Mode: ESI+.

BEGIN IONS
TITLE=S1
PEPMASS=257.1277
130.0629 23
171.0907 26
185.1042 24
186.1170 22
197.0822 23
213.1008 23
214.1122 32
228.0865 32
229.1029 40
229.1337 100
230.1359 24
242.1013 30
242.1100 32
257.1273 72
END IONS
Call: Best ion formula, uncertain: C15H17N2O2+. Much of the strong signal is not assigned to this ion. RT = 7.8 min

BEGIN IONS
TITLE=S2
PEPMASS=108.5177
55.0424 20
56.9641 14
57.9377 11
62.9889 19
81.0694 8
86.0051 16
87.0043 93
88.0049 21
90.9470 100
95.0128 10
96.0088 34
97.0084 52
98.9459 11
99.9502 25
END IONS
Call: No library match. No confident formula. RT = 7.8 min

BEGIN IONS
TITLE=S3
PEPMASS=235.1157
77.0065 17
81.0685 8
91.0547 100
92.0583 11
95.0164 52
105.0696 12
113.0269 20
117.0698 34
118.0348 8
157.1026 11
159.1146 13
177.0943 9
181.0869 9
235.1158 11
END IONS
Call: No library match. No confident formula. Small ions: 117.0698 C9H9+, 105.0696 C8H9+, 91.0547 C7H7+. RT = 7.6 min

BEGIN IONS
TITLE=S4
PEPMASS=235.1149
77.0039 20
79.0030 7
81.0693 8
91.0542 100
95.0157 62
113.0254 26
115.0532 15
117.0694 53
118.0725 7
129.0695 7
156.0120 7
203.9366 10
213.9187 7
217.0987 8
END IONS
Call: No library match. No confident formula. Small ions: 129.0695 C10H9+, 117.0694 C9H9+, 91.0542 C7H7+, 81.0693 C6H9+. RT = 7.7 min

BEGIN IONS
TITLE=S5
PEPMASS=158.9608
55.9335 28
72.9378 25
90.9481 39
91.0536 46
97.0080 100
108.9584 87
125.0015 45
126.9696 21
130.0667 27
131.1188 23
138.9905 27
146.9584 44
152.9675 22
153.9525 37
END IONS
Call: Likely inorganic or metal-containing ion. This scan alone may not settle the call. RT = 7.6 min

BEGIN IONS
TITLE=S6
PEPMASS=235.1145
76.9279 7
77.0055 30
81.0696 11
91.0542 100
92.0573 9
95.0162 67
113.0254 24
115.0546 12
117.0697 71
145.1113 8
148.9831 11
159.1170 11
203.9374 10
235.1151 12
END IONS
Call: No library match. No confident formula. Small ions: 159.1170 C12H15+, 117.0697 C9H9+, 115.0546 C9H7+, 91.0542 C7H7+, 81.0696 C6H9+. RT = 7.7 min

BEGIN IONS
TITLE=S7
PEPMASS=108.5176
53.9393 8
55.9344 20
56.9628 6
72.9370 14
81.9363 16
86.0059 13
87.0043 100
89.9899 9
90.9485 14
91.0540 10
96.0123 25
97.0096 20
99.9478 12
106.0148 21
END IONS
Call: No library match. No confident formula. RT = 7.7 min

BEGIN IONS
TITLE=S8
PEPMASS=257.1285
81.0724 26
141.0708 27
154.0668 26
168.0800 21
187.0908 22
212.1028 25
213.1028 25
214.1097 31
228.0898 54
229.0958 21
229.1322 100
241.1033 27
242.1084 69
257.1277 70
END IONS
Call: Ion formula C15H17N2O2+; adduct and structure open. RT = 7.9 min

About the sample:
Species: Dictyotales
Mass spectrometer: UHPLC-ESI-MS qTof
Preparation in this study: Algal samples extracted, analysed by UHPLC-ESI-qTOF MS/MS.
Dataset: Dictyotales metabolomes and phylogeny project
